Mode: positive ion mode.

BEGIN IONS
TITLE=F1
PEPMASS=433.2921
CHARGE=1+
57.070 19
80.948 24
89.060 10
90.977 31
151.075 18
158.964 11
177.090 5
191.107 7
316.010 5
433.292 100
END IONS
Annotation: Composition C24H42NaO5+; not identified further. Another ion of the same compound would help confirm this. RT 441 s.

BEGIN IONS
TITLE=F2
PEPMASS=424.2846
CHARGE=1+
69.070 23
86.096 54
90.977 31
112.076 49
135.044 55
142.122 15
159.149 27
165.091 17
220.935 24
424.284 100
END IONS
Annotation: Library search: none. Candidate ion formulas, none certain: C27H38NO3+, score 0.64. Top candidate: [M+H]+ of C27H37NO3. If C27H38NO3+: fragments: 165.091 C10H13O2+, 142.122 C8H16NO+, 135.044 C8H7O2+, 112.076 C6H10NO+, 86.096 C5H12N+, 69.070 C5H9+. RT 466 s.

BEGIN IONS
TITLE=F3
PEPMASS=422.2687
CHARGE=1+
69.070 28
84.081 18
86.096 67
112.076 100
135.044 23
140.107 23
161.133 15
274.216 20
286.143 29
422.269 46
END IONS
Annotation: Ion C27H36NO3+, likely [M+H]+ of C27H35NO3; structure open. Estimated probability 0.79. RT 452 s.
Candidates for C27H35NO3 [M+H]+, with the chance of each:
  CC(C)=CCCC1=CCC(C=Cc2ccc3c(c2)OCO3)C(C(=O)N2CCCCC2)C1 (in silico), p=0.10
  none of these, p=0.90
Peaks:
  69.070 C5H9+
  84.081 C5H10N+
  86.096 C5H12N+
  112.076 C6H10NO+
  135.044 C8H7O2+
  140.107 C8H14NO+
  161.133 C12H17+
  274.216 C18H28NO+ (C9H8O2 lost)
  286.143 C17H20NO3+ (C10H16 lost)
  422.269 C27H36NO3+ (precursor)

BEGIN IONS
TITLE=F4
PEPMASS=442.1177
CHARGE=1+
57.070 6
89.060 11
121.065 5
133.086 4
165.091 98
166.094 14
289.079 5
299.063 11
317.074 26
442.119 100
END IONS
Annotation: Likely Dolutegravir, CC1CCOC2Cn3cc(C(=O)NCc4ccc(F)cc4F)c(=O)c(O)c3C(=O)N12 or a close isomer (C20H19F2N3O5, [M+Na]+). A better scan would help confirm this. Estimated probability 0.82. RT 413 s.
Candidates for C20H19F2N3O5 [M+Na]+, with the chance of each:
  Dolutegravir, CC1CCOC2Cn3cc(C(=O)NCc4ccc(F)cc4F)c(=O)c(O)c3C(=O)N12, p=0.43
  CC1CCOC2Cn3cc(C(=O)NCc4c(F)cccc4F)c(=O)c(O)c3C(=O)N12, p=0.04
  CC(CCO)n1ccn2cc(C(=O)NCc3ccc(F)cc3F)c(=O)c(O)c2c1=O, p=0.03
  none of these, p=0.50
Peaks:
  57.070 C4H9+
  121.065 C8H9O+
  165.091 C10H13O2+
  442.119 C20H19F2N3NaO5+ (precursor)

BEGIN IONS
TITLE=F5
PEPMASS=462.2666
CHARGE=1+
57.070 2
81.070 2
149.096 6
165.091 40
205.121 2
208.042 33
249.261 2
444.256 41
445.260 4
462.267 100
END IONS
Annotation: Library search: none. Candidate ion formulas, none certain: C20H41NNaO9+, score 0.51; C26H40NO4S+, score 0.48. Top candidate: [M+Na]+ of C20H41NO9. If C20H41NNaO9+: assigned ions: 444.256 C20H39NNaO8+, 208.042 C4H11NNaO7+, 165.091 C10H13O2+, 149.096 C10H13O+, 81.070 C6H9+, 57.070 C4H9+. Precursor loses H2O to 444.256. RT 441 s.

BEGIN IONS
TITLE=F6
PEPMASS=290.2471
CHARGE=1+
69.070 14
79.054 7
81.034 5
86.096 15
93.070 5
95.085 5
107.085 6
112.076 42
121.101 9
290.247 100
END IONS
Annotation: Tentatively the lipid FA 14:3 amide of piperidine (C19H31NO, [M+H]+). Estimated probability 0.58. RT 441 s.
Peaks:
  69.070 C5H9+
  79.054 C6H7+
  81.034 C5H5O+
  86.096 C5H12N+
  93.070 C7H9+ (C12H23NO lost)
  95.085 C7H11+ (C12H21NO lost)
  107.085 C8H11+ (C11H21NO lost)
  112.076 C6H10NO+ (C13H22 lost)
  121.101 C9H13+ (C10H19NO lost)
  290.247 C19H32NO+ (precursor)

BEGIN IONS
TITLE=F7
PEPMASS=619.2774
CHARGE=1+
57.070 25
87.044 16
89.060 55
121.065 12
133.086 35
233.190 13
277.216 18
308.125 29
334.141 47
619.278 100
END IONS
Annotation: Ion C36H40N2NaO6+, likely [M+Na]+ of C36H40N2O6; structure open. Likely class: Benzodioxoles. Another ion of the same compound would help confirm this. Estimated probability 0.85. RT 412 s.
Peaks:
  57.070 C4H9+
  87.044 C4H7O2+
  121.065 C8H9O+
  233.190 C16H25O+
  277.216 C18H29O2+
  308.125 C17H19NNaO3+
  334.141 C19H21NNaO3+
  619.278 C36H40N2NaO6+ (precursor)

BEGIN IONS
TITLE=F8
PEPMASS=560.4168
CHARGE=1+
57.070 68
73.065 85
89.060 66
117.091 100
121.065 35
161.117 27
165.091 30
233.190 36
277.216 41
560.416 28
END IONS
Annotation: Best ion formula, uncertain: C30H58NO8+. A better scan would help confirm this. Estimated probability 0.62. RT 429 s.
Peaks:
  57.070 C4H9+
  73.065 C4H9O+
  117.091 C6H13O2+
  121.065 C8H9O+
  161.117 C8H17O3+
  165.091 C10H13O2+
  233.190 C16H25O+
  277.216 C18H29O2+
  560.416 C30H58NO8+ (precursor)

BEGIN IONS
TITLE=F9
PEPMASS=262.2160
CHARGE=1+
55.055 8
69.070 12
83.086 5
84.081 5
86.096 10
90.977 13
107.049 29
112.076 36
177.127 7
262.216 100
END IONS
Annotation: Tentatively the lipid FA 12:3 amide of piperidine (C17H27NO, [M+H]+). Estimated probability 0.65. RT 411 s.
Peaks:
  55.055 C4H7+
  69.070 C5H9+ (C12H19NO lost)
  83.086 C6H11+ (C11H17NO lost)
  84.081 C5H10N+ (C12H18O lost)
  86.096 C5H12N+ (C12H16O lost)
  107.049 C7H7O+ (C10H21N lost)
  112.076 C6H10NO+ (C11H18 lost)
  177.127 C12H17O+ (C5H11N lost)
  262.216 C17H28NO+ (precursor)

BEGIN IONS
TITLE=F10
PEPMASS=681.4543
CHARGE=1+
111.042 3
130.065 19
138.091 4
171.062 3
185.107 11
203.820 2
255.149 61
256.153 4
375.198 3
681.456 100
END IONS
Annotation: Composition C36H66NaO10+; not identified further. Another ion of the same compound would help confirm this. RT 450 s.

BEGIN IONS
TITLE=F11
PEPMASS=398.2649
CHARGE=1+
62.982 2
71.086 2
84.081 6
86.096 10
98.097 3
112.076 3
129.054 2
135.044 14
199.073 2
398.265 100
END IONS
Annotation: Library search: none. No confident formula. Small ions: 98.097 C6H12N+, 86.096 C5H12N+, 84.081 C5H10N+, 71.086 C5H11+. Commonly read as 86.096 (leucine or isoleucine immonium), 84.081 (lysine or pipecolate immonium), though other structures fit. RT 461 s.

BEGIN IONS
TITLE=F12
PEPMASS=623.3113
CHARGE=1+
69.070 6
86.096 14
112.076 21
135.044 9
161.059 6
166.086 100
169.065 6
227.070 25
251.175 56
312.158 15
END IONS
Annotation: Likely O=C(C1C(C=CC=Cc2ccc3c(c2)OCO3)C(C=CC=Cc2ccc3c(c2)OCO3)C1C(=O)N1CCCCC1)N1CCCCC1 (C38H42N2O6, [M+H]+). Likely class: Benzodioxoles. Estimated probability 0.74. RT 436 s.
Candidates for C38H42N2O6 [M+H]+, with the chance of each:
  O=C(C1C(C=CC=Cc2ccc3c(c2)OCO3)C(C=CC=Cc2ccc3c(c2)OCO3)C1C(=O)N1CCCCC1)N1CCCCC1, p=0.74
  none of these, p=0.26
Peaks:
  69.070 C5H9+
  86.096 C5H12N+ (piece *N1CCCCC1)
  112.076 C6H10NO+ (piece *C(=O)N1CCCCC1)
  135.044 C8H7O2+
  161.059 C10H9O2+
  166.086 C9H12NO2+
  169.065 C12H9O+
  227.070 C14H11O3+
  251.175 C14H23N2O2+
  312.158 C19H22NO3+

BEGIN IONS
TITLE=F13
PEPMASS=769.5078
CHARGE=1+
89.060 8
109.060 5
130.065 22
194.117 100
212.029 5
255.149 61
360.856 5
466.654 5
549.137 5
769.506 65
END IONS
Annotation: Best ion formula, uncertain: C40H74NaO12+. Another ion of the same compound would help confirm this. Some main peaks are unassigned, so the spectrum may be mixed. RT 447 s.

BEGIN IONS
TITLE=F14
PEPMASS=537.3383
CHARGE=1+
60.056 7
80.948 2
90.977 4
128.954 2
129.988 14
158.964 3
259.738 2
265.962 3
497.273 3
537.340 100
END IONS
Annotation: [M+Na]+ of C28H50O8; best candidate, uncertain: CC(C)(C)CC(C)(C)c1ccc(OCCOCCOCCOCCOCCOCCOCCO)cc1. Another ion of the same compound would help confirm this. Estimated probability 0.64. RT 454 s.

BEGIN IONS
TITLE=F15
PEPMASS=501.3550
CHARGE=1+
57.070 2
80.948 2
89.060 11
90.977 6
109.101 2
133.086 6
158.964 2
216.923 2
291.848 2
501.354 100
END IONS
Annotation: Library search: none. No confident formula. Small ions: 133.086 C6H13O3+, 109.101 C8H13+, 89.060 C4H9O2+, 57.070 C4H9+. Commonly read as 133.086 (polyethylene glycol unit), 89.060 (polyethylene glycol unit), though other structures fit. RT 431 s.

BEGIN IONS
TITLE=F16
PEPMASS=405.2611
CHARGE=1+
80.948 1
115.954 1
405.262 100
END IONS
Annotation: Composition C22H38NaO5+; not identified further. Another ion of the same compound would help confirm this. RT 433 s.

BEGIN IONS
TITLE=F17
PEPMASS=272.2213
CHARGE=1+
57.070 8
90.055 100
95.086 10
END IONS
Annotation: Likely 2-(dodecanoylamino)propanoic acid, CCCCCCCCCCCC(=O)NC(C)C(=O)O or a close isomer (C15H29NO3, [M+H]+). Likely class: Carboxylic acids and derivatives. Estimated probability 0.80. RT 480 s.
Candidates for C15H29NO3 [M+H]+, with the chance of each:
  2-(dodecanoylamino)propanoic acid, CCCCCCCCCCCC(=O)NC(C)C(=O)O, p=0.20
  N-Dodecanoyl-N-methylglycine, CCCCCCCCCCCC(=O)N(C)CC(=O)O, p=0.17
  none of these, p=0.63
Peaks:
  57.070 C4H9+
  90.055 C3H8NO2+ (C12H22O lost)
  95.086 C7H11+ (C8H19NO3 lost)

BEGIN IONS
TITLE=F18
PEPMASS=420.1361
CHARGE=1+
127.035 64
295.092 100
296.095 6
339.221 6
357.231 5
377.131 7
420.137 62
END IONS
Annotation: Likely Dolutegravir, CC1CCOC2Cn3cc(C(=O)NCc4ccc(F)cc4F)c(=O)c(O)c3C(=O)N12 (C20H19F2N3O5, [M+H]+). Likely class: Pyridines and derivatives. Estimated probability 0.86. RT 413 s.
Candidates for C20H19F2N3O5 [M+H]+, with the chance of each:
  Dolutegravir, CC1CCOC2Cn3cc(C(=O)NCc4ccc(F)cc4F)c(=O)c(O)c3C(=O)N12, p=0.86
  COc1c2n(cc(C(=O)NCc3ccc(F)cc3F)c1=O)CC1OCC(C)N1C2=O, p=0.05
  none of these, p=0.09
Peaks:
  377.131 C19H19F2N2O4+ (HNCO lost)
  420.137 C20H20F2N3O5+ (precursor)

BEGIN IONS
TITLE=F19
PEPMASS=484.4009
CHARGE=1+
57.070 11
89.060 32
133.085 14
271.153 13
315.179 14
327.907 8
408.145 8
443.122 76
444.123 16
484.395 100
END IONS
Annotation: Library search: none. No confident formula. Small ions: 89.060 C4H9O2+, 57.070 C4H9+. Commonly read as 89.060 (polyethylene glycol unit), though other structures fit. RT 459 s.

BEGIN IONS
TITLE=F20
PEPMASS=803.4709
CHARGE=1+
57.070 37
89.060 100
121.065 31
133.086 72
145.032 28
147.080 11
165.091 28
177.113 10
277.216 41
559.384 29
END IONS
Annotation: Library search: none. No confident formula. Small ions: 133.086 C6H13O3+, 121.065 C8H9O+, 89.060 C4H9O2+, 57.070 C4H9+. Commonly read as 133.086 (polyethylene glycol unit), 89.060 (polyethylene glycol unit), though other structures fit. RT 417 s.

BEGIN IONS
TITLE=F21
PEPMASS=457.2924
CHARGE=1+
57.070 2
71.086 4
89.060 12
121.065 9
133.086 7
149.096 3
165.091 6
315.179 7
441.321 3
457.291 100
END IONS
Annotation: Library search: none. Candidate ion formulas, none certain: C23H41N2O7+, score 0.16. Small ions: 133.086 C6H13O3+, 121.065 C8H9O+, 89.060 C4H9O2+, 71.086 C5H11+, 57.070 C4H9+. Commonly read as 133.086 (polyethylene glycol unit), 89.060 (polyethylene glycol unit), though other structures fit. RT 415 s.

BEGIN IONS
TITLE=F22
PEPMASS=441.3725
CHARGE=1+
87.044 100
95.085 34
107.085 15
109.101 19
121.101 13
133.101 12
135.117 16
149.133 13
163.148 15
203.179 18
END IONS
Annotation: [M+H]+ of C30H48O2; best candidate, uncertain: Soyaspongenol C, CC1(C)C=CC2(C)CCC3(C)C(=CCC4C5(C)CCC(O)C(C)(CO)C5CCC43C)C2C1. Likely class: Prenol lipids. Estimated probability 0.57. RT 427 s.
Candidates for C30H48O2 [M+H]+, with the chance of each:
  Soyaspongenol C, CC1(C)C=CC2(C)CCC3(C)C(=CCC4C5(C)CCC(O)C(C)(CO)C5CCC43C)C2C1, p=0.57
  allobetulone, CC1(C)CCC23CCC4(C)C(CCC5C6(C)CCC(=O)C(C)(C)C6CCC54C)C2C1OC3, p=0.08
  Karounidiol, CC1(CO)CCC2(C)CCC3(C)C4=CCC5C(C)(CCC(O)C5(C)C)C4=CCC3(C)C2C1, p=0.06
  Mupinensisone, CC1(CO)CCC2(C)CCC3(C)C(=CCC4C5(C)CCC(=O)C(C)(C)C5CCC43C)C2C1, p=0.04
  none of these, p=0.25
Peaks:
  87.044 C4H7O2+
  95.085 C7H11+
  107.085 C8H11+
  109.101 C8H13+
  121.101 C9H13+
  133.101 C10H13+
  135.117 C10H15+
  149.133 C11H17+
  163.148 C12H19+
  203.179 C15H23+

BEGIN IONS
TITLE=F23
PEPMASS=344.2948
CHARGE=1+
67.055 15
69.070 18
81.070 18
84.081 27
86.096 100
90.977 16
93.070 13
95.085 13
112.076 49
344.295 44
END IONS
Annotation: Probably FA 18:4 amide of piperidine, C23H37NO, as [M+H]+. Estimated probability 0.74. RT 482 s.
Peaks:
  67.055 C5H7+
  69.070 C5H9+
  81.070 C6H9+
  84.081 C5H10N+
  86.096 C5H12N+
  93.070 C7H9+
  95.085 C7H11+
  112.076 C6H10NO+
  344.295 C23H38NO+ (precursor)

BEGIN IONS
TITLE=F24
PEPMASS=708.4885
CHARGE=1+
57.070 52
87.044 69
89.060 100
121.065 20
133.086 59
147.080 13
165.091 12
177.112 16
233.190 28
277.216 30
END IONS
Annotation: Likely Octoxynol-11, CC(C)(C)CC(C)(C)c1ccc(OCCOCCOCCOCCOCCOCCOCCOCCOCCOCCOCCO)cc1 (C36H66O12, [M+NH4]+). Likely class: Benzene and substituted derivatives. Estimated probability 0.75. RT 412 s.
Candidates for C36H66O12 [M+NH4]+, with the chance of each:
  Octoxynol-11, CC(C)(C)CC(C)(C)c1ccc(OCCOCCOCCOCCOCCOCCOCCOCCOCCOCCOCCO)cc1, p=0.75
  CCCCCCCCc1ccc(OCCOCCOCCOCCOCCOCCOCCOCCOCCOCCOCCO)cc1, p=0.03
  none of these, p=0.22
Peaks:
  57.070 C4H9+ (piece *C(C)(C)C)
  87.044 C4H7O2+
  89.060 C4H9O2+ (piece *CCOCCO)
  121.065 C8H9O+
  133.086 C6H13O3+ (piece *CCOCCOCCO)
  147.080 C10H11O+
  165.091 C10H13O2+
  177.112 C8H17O4+ (piece *CCOCCOCCOCCO)
  233.190 C16H25O+ (piece *CCOc1ccc(C(C)(C)CC(C)(C)C)cc1)
  277.216 C18H29O2+ (piece *CCOCCOc1ccc(C(C)(C)CC(C)(C)C)cc1)

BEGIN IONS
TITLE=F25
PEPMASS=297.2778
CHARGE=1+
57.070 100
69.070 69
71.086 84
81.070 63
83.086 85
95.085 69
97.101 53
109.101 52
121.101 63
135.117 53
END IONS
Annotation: Tentatively the lipid FA 18:1 methyl ester (C19H36O2, [M+H]+). Estimated probability 0.62. RT 434 s.
Peaks:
  57.070 C4H9+
  69.070 C5H9+
  71.086 C5H11+
  81.070 C6H9+
  83.086 C6H11+
  95.085 C7H11+
  97.101 C7H13+
  109.101 C8H13+ (C11H24O2 lost)
  121.101 C9H13+ (C10H24O2 lost)
  135.117 C10H15+ (C9H22O2 lost)

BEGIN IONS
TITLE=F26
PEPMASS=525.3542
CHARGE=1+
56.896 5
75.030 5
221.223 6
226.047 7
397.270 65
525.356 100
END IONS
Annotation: Best ion formula, uncertain: C31H50NaO5+. Estimated probability 0.77. RT 473 s.
Candidates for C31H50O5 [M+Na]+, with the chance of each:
  COC1CC2=C3C(C)CC(C(O)C(C)(C)O)OC3CC2(C)C2(C)CCC3C(C)(C)C(=O)CCC3(C)C12, p=0.24
  COC(C)(C)C(O)C1CC(C)C2=C3CC(O)C4C5(C)CCC(=O)C(C)(C)C5CCC4(C)C3(C)CC2O1, p=0.03
  none of these, p=0.73
Peaks:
  397.270 C24H38NaO3+ (C7H12O2 lost)
  525.356 C31H50NaO5+ (precursor)

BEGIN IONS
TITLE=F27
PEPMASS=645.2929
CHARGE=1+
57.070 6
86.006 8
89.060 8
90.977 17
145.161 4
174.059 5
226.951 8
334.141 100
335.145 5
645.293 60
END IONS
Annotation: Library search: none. No confident formula. Small ions: 89.060 C4H9O2+, 57.070 C4H9+. RT 429 s.

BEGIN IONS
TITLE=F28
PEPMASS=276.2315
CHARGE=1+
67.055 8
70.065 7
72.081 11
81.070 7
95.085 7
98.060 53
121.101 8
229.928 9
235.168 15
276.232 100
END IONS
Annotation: Tentatively the lipid FA 14:3 amide of pyrrolidine (C18H29NO, [M+H]+). Estimated probability 0.58. RT 419 s.
Peaks:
  67.055 C5H7+
  70.065 C4H8N+
  72.081 C4H10N+
  81.070 C6H9+ (C12H21NO lost)
  95.085 C7H11+ (C11H19NO lost)
  98.060 C5H8NO+ (C13H22 lost)
  121.101 C9H13+ (C9H17NO lost)
  276.232 C18H30NO+ (precursor)

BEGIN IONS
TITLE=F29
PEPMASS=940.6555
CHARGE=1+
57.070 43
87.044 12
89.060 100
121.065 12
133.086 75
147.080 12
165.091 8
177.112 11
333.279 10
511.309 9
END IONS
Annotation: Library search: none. No confident formula. Small ions: 165.091 C10H13O2+, 133.086 C6H13O3+, 89.060 C4H9O2+, 87.044 C4H7O2+, 57.070 C4H9+. Commonly read as 133.086 (polyethylene glycol unit), 89.060 (polyethylene glycol unit), though other structures fit. RT 445 s.

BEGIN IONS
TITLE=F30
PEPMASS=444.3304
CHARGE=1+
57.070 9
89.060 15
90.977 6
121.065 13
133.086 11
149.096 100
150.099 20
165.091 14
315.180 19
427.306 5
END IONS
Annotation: Best ion formula, uncertain: C24H46NO6+. Estimated probability 0.66. RT 466 s.
Peaks:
  57.070 C4H9+
  121.065 C8H9O+
  149.096 C10H13O+
  165.091 C10H13O2+
  315.180 C16H27O6+ (C8H19N lost)
  427.306 C24H43O6+ (NH3 lost)

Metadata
Sample origin: Homo sapiens
MS platform: Q Exactive
Preparation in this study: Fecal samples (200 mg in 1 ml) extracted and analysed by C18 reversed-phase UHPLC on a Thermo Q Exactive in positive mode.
Sample: method: C18 RP UHPLC positive, Q Exactive; material: stool; treatment: stored in buffer
Project: Neurogerm Core buffer-stored samples.
Keywords: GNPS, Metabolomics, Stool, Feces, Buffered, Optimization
